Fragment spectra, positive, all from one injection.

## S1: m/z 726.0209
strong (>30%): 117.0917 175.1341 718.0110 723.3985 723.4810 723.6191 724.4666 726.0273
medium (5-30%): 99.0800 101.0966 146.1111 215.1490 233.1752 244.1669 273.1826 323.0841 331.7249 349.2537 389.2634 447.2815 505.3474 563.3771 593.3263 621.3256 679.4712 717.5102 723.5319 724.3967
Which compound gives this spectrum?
Small ions: 117.0917 C6H13O2+, 101.0966 C6H13O+. No confident formula. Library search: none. Observed at 8.2 min.

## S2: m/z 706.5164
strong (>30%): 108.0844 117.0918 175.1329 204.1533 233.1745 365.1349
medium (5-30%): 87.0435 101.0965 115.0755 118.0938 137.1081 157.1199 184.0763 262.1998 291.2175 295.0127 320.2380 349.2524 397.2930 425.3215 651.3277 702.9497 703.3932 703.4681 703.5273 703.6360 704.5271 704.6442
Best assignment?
Small ions: 117.0918 C6H13O2+, 115.0755 C6H11O2+, 101.0965 C6H13O+, 87.0435 C4H7O2+. No confident formula. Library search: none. Observed at 8.2 min.

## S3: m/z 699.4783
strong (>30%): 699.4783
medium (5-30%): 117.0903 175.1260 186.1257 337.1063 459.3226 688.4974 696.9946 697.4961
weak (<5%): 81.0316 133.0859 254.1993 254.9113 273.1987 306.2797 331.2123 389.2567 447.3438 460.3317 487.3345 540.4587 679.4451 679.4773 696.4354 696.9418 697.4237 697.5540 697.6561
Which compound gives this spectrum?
Ion formula probably C40H68NaO8+. Another ion of the same compound would help confirm this. Observed at 8.0 min.

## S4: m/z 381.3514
strong (>30%): 381.3518 [C28H45+ (precursor)]
medium (5-30%): 81.0700 [C6H9+] 135.1161 [C10H15+] 145.1012 [C11H13+] 147.1152 159.1160 [C12H15+] 173.1295 241.1921
weak (<5%): 83.0841 95.0842 97.1018 [C7H13+] 105.0714 107.0844 [C8H11+] 111.1189 121.1009 [C9H13+] 123.1155 131.0839 133.1009 [C10H13+] 137.1327 [C10H17+] 146.1060 149.1326 [C11H17+] 157.1005 [C12H13+] 199.1490 [C15H19+] 201.1629 [C15H21+] 213.1642 [C16H21+] 255.2069 261.2559 [C19H33+] 275.2744 [C20H35+]
What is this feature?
Likely formula C28H48O2 ([M+H-2H2O]+, ion C28H45+). Confidence 0.79. Observed at 8.1 min.
Candidates for C28H48O2 [M+H-2H2O]+, with the chance of each: CC(C)C(C)CCC(C)C1CCC2C3C(O)C=C4CC(O)CCC4(C)C3CCC12C (10%); other (90%)

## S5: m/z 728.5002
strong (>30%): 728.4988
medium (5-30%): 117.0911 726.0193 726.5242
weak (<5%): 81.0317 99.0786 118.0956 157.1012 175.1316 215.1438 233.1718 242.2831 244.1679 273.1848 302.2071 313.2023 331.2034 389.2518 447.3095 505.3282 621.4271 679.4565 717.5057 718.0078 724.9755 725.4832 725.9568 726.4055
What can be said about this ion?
Small ions: 157.1012 C12H13+, 117.0911 C6H13O2+. No confident formula. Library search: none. Observed at 8.2 min.

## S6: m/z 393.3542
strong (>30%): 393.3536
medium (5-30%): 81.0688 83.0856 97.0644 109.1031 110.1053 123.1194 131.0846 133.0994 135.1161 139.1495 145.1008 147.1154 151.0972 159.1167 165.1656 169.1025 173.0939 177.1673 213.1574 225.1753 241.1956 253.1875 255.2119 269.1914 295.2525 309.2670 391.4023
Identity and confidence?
Small ions: 159.1167 C12H15+, 145.1008 C11H13+, 135.1161 C10H15+, 131.0846 C10H11+, 83.0856 C6H11+, 81.0688 C6H9+. No confident formula. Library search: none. Observed at 8.0 min.

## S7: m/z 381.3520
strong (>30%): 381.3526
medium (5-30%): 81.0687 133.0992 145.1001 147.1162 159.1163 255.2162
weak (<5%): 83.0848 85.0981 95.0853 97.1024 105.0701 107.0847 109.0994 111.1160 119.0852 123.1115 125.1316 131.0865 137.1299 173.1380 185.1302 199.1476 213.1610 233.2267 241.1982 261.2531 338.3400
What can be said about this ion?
Ion formula C28H45+; adduct and structure open. This scan alone may not settle the call. Observed at 8.1 min.

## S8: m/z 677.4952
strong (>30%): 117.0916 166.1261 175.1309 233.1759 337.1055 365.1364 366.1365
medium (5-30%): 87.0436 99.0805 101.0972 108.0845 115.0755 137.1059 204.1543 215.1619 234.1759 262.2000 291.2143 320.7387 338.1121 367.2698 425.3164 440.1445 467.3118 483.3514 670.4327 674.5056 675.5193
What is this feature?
Ion formula probably C40H69O8+. This scan alone may not settle the call. Observed at 8.0 min.

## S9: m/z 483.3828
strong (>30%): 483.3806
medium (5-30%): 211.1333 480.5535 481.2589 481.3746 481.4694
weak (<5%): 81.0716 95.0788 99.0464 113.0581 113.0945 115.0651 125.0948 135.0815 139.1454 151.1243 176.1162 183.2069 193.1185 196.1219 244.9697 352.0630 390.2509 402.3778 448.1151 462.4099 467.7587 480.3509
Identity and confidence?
Ion formula probably C32H51O3+. This scan alone may not settle the call. Observed at 8.3 min.

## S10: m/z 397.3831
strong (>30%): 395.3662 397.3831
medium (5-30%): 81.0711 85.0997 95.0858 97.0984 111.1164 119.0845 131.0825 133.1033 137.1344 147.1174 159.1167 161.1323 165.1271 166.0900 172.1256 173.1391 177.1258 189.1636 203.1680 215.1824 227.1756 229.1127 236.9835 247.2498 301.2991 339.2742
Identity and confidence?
Ion formula probably C29H49+. Observed at 8.3 min.

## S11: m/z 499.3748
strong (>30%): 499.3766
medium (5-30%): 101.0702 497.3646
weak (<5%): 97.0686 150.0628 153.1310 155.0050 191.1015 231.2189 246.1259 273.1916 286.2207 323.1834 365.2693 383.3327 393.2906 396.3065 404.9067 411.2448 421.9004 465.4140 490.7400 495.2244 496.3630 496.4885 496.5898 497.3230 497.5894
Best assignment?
Ion formula probably C30H52NaO4+. This scan alone may not settle the call. Observed at 8.1 min.

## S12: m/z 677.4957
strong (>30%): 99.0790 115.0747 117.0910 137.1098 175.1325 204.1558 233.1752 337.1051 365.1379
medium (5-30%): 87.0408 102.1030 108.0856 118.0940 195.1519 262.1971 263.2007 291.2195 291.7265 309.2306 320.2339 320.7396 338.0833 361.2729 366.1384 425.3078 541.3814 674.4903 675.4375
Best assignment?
Ion formula probably C40H69O8+. This scan alone may not settle the call. Observed at 8.0 min.

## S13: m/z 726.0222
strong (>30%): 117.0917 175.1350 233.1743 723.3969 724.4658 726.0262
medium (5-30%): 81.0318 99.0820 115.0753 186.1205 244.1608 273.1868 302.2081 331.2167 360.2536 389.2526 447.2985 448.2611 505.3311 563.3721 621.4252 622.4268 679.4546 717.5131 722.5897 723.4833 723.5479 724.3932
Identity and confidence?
Small ions: 117.0917 C6H13O2+, 115.0753 C6H11O2+. No confident formula. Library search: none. Observed at 8.2 min.

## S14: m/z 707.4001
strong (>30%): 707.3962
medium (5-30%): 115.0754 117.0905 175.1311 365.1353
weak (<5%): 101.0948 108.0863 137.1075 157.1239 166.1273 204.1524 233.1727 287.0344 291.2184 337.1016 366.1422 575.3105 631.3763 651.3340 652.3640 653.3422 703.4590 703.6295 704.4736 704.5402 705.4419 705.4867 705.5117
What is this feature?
Small ions: 137.1075 C8H13N2+, 115.0754 C6H11O2+. No confident formula. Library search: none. Observed at 8.3 min.

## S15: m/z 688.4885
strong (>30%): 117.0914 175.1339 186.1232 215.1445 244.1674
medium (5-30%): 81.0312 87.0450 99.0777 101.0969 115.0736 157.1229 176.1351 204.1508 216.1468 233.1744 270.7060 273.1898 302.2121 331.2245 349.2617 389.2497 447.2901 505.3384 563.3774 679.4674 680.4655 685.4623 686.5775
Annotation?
Small ions: 157.1229 C9H17O2+, 117.0914 C6H13O2+, 101.0969 C6H13O+. No confident formula. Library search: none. Observed at 8.0 min.

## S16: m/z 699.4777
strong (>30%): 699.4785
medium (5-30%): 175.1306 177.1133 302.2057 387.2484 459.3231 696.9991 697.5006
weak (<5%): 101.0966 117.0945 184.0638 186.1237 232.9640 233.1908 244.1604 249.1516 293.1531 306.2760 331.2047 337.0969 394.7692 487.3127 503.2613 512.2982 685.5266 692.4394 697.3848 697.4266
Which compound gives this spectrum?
Ion formula probably C40H68NaO8+. Another ion of the same compound would help confirm this. Observed at 8.0 min.

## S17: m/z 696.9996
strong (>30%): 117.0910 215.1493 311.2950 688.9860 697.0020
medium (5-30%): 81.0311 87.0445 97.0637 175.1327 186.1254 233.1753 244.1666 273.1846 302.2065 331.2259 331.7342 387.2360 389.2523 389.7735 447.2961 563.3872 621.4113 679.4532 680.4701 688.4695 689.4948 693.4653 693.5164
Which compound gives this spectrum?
Small ions: 117.0910 C6H13O2+, 87.0445 C4H7O2+. No confident formula. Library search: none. Observed at 8.0 min.

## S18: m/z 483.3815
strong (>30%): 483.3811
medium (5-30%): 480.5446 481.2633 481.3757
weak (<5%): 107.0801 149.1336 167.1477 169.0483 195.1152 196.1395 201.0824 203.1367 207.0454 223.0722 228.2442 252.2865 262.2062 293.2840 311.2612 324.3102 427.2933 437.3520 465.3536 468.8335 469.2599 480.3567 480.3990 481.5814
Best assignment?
Ion formula probably C32H51O3+. This scan alone may not settle the call. Observed at 8.2 min.

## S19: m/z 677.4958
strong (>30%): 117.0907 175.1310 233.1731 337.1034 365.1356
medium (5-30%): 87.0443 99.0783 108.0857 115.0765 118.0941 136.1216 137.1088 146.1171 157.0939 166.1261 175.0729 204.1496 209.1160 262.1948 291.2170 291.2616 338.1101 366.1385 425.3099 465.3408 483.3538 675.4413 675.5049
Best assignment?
Ion formula probably C40H69O8+. This scan alone may not settle the call. Observed at 8.0 min.

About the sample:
Sample origin: Homo sapiens
Instrument: maXis
Material: feces
Data set: Danone fermentation study
